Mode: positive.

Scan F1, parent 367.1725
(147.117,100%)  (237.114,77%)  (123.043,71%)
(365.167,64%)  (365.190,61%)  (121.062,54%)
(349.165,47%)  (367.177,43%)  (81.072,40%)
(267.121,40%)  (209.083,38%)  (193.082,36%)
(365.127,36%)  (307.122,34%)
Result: Tentative composition C17H28NaO7+. This spectrum alone may not be enough to confirm it. Eluted at 11.1 min.

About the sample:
Source given for the study: food metagenome
Instrument: maXis
Preparation in this study: Ethanol extraction; C18 reversed-phase UPLC with Bruker maXis Impact QTOF mass spectrometry.
Material: food
Extract: ethanol
Method: C18 RP-UPLC, Bruker maXis Impact QTOF
Study: ONR - Human Diet - QTOF
MassIVE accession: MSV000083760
